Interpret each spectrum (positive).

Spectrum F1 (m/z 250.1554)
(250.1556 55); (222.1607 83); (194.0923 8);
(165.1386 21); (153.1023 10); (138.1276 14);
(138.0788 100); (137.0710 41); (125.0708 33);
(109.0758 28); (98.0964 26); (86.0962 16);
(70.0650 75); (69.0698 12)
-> Mass differences fit CO to 222.1607. Tentative composition C13H20N3O2+. Eluted at 0.6 min.

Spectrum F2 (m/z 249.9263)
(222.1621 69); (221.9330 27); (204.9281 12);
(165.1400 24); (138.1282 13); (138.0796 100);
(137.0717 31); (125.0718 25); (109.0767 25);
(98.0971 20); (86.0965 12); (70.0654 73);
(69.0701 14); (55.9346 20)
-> No confident formula. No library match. Eluted at 0.7 min.

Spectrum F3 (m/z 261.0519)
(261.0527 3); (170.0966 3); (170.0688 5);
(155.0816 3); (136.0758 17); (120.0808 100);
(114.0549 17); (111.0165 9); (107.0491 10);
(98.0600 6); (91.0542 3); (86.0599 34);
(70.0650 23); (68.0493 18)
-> Small ions: 107.0491 C7H7O+, 98.0600 C5H8NO+, 86.0599 C4H8NO+, 70.0650 C4H8N+, 68.0493 C4H6N+. No confident formula. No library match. Eluted at 0.9 min.

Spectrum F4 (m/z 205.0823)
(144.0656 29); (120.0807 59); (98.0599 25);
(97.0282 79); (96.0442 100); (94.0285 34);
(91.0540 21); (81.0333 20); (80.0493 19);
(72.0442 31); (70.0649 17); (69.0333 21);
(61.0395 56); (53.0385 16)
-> Tentative composition C7H13N2O5+. Eluted at 0.9 min.

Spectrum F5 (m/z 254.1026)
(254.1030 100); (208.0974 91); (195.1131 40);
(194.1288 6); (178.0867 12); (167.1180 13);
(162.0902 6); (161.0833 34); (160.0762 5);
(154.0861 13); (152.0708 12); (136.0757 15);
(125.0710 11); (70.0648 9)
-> Mass differences fit CH2O2 to 208.0974. Tentative composition C12H16NO5+. Eluted at 1.1 min.

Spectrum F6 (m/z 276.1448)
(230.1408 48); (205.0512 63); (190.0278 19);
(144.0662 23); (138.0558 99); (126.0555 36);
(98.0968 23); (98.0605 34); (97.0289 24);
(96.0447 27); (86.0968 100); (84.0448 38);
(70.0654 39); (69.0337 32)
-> C12H22NO6+; most likely C12H21NO6 as [M+H]+. No structure assigned. Eluted at 1.2 min.
Chance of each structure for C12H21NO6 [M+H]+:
CC(=O)NC1C(OC2CCC2)OC(CO)C(O)C1O 0.10
C=CCOC1C(O)C(CO)OC(OC)C1NC(C)=O 0.04
not listed 0.86

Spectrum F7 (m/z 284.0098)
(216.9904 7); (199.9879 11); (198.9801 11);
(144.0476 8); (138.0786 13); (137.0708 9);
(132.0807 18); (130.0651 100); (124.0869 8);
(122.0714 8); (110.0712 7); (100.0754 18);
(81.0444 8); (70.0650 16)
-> Small ions: 81.0444 C4H5N2+, 70.0650 C4H8N+. No confident formula. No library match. Eluted at 1.3 min.

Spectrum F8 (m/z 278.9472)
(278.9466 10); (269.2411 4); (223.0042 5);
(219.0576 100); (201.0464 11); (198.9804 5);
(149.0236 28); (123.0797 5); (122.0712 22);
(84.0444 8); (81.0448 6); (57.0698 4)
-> No confident formula. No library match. Eluted at 1.3 min.

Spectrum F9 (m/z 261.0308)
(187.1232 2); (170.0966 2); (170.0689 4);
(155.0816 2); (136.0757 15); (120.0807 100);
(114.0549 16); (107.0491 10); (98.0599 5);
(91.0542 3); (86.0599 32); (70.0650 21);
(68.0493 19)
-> Small ions: 107.0491 C7H7O+. Tentative formulas, best first: C9H11Cl2N4O+ (score 0.33, explains 74%). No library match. Eluted at 1.3 min.

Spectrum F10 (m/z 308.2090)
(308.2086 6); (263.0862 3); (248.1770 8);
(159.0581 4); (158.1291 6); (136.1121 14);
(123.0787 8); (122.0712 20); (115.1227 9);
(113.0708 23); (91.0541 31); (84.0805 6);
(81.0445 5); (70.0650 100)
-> Small ions: 136.1121 C9H14N+, 122.0712 C6H8N3+, 115.1227 C6H15N2+, 113.0708 C5H9N2O+, 91.0541 C7H7+, 84.0805 C5H10N+, 81.0445 C4H5N2+, 70.0650 C4H8N+. Tentative formulas, best first: C15H26N5O2+ (score 0.48, explains 77%). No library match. Eluted at 1.7 min.

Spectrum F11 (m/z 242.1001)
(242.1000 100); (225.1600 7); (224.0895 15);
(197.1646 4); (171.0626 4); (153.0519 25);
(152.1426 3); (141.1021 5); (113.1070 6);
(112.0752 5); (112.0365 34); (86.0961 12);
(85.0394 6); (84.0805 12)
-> Mass differences fit H2O to 224.0895. Likely pantothenic acid, CC(C)(CO)C(O)C(=O)NCCC(=O)O (C9H17NO5, [M+Na]+). Eluted at 2.0 min.
Chance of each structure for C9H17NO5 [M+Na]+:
pantothenic acid, CC(C)(CO)C(O)C(=O)NCCC(=O)O 0.76
3-[(2,4-dihydroxy-4-methylpentanoyl)amino]propanoic acid, CC(C)(O)CC(O)C(=O)NCCC(=O)O 0.06
CC(C)(CO)C(O)C(=O)OCCC(N)=O 0.05
not listed 0.13

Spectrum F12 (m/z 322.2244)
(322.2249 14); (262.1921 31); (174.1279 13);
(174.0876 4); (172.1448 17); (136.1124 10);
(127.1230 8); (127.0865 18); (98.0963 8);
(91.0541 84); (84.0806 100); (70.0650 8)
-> Tentative composition C16H28N5O2+. Another ion of the same compound would help confirm this. Eluted at 2.0 min.

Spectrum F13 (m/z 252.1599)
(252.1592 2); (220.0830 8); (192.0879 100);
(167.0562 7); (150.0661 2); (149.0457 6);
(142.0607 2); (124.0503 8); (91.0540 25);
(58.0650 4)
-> Tentative composition C14H22NO3+. A better scan would help confirm this. Much of the strong signal is not assigned to this ion. Eluted at 2.1 min.

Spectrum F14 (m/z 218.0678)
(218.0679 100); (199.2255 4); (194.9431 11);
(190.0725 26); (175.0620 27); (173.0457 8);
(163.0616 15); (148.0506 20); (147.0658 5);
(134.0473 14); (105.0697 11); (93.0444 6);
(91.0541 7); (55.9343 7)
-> Mass differences fit CO to 190.0725, HNCO to 175.0620, CH3NO to 173.0457. C9H8N5O2+; most likely C9H7N5O2 as [M+H]+. No structure assigned. Eluted at 2.3 min.

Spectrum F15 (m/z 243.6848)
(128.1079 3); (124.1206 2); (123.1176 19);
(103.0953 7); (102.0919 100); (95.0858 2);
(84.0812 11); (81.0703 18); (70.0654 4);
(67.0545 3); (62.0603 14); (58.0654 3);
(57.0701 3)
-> No confident formula. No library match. Eluted at 2.4 min.

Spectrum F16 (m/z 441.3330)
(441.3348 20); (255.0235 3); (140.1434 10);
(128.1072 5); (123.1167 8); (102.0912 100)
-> C24H45N2O5+; most likely C24H44N2O5 as [M+H]+. No structure assigned. Eluted at 2.5 min.
Chance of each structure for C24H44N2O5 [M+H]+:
CC1(C)CC(OC(=O)CCC(=O)OC2CC(C)(C)N(CCO)C(C)(C)C2)CC(C)(C)N1 (in silico) 0.16
not listed 0.84

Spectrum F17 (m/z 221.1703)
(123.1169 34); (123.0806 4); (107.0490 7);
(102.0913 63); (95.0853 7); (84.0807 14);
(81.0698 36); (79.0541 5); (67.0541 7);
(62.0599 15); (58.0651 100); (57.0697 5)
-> No confident formula. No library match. Eluted at 2.5 min.

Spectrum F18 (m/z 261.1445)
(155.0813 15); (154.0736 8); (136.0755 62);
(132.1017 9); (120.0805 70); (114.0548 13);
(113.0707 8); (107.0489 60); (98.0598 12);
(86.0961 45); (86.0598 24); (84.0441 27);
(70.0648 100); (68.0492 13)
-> Tentatively gamma-Glutamylleucine, CC(C)CC(NC(=O)CCC(N)C(=O)O)C(=O)O or a related isomer (C11H20N2O5, [M+H]+). Class: Carboxylic acids and derivatives. Eluted at 2.6 min.
Chance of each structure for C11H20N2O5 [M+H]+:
gamma-Glutamylleucine, CC(C)CC(NC(=O)CCC(N)C(=O)O)C(=O)O 0.22
gamma-Glu-Ile, CCC(C)C(NC(=O)CCC(N)C(=O)O)C(=O)O 0.05
not listed 0.73

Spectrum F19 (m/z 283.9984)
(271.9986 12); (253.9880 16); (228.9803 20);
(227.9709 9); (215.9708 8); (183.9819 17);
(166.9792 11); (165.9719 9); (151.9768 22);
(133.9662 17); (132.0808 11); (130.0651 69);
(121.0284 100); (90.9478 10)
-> Mass differences fit CH2O to 253.9880. No confident formula. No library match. Eluted at 2.8 min.

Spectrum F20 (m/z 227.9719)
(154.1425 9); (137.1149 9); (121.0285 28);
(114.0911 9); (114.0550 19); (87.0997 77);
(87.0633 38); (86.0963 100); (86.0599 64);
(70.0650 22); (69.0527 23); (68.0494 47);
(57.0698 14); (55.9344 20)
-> No confident formula. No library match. Eluted at 2.8 min.

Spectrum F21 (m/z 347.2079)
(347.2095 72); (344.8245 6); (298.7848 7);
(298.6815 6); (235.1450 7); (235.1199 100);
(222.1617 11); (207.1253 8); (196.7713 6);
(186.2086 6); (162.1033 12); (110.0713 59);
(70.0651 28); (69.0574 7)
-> Small ions: 110.0713 C5H8N3+, 70.0651 C4H8N+. Tentative formulas, best first: C18H27N4O3+ (score 0.50, explains 74%). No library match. Eluted at 2.9 min.

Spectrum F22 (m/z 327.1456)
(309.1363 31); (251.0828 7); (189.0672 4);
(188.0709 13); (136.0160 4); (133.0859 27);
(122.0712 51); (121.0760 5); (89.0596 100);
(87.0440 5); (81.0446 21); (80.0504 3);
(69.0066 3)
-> Small ions: 133.0859 C6H13O3+, 122.0712 C6H8N3+, 89.0596 C4H9O2+, 87.0440 C4H7O2+, 81.0446 C4H5N2+. No confident formula. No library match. Eluted at 3.0 min.

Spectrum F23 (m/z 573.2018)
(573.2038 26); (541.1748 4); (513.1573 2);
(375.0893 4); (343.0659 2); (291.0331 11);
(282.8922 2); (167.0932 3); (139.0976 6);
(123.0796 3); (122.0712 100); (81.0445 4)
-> Small ions: 139.0976 C6H11N4+, 122.0712 C6H8N3+. No confident formula. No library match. Eluted at 3.6 min.

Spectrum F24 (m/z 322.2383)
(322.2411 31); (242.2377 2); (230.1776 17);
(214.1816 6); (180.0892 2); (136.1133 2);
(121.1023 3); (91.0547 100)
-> The ion is C19H32NO3+. A better scan would help confirm this. Eluted at 3.9 min.

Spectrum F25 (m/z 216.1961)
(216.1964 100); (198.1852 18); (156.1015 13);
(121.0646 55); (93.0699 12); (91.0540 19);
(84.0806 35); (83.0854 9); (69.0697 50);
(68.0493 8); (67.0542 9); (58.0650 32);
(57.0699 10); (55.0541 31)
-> Mass differences fit H2O to 198.1852. The ion is C12H26NO2+. Eluted at 4.0 min.

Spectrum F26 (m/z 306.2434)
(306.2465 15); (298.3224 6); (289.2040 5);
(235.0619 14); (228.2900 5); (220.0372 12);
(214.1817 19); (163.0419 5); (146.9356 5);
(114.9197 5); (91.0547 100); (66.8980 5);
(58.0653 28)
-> Small ions: 91.0547 C7H7+, 58.0653 C3H8N+. Tentative formulas, best first: C19H32NO2+ (score 0.68, explains 47%). Top candidate: [M+H]+ of C19H31NO2. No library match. Eluted at 4.2 min.

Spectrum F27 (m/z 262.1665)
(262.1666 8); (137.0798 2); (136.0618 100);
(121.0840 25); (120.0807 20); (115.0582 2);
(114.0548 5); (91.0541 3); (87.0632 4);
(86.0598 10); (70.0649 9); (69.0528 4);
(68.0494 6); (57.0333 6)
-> Small ions: 136.0618 C5H6N5+, 86.0598 C4H8NO+, 70.0649 C4H8N+, 68.0494 C4H6N+, 57.0333 C3H5O+. Tentative formulas, best first: C13H20N5O+ (score 0.65, explains 64%). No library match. Eluted at 4.3 min.

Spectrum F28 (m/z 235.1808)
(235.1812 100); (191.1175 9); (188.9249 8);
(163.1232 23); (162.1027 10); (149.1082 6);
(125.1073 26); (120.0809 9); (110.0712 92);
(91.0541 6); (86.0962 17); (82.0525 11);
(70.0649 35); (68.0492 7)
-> Tentative composition C14H23N2O+. Eluted at 4.4 min.

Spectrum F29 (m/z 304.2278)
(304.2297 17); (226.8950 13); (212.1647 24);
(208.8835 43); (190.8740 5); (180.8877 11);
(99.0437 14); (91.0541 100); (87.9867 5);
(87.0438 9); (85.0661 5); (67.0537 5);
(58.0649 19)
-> C19H30NO2+; most likely C19H30NO2 as [M]+. No structure assigned. Eluted at 4.4 min.

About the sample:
Sample origin: Escherichia coli
Instrument: Orbitrap ID-X
Method: Orbitrap ID-X LC-MS/MS
Extract: butanol
Data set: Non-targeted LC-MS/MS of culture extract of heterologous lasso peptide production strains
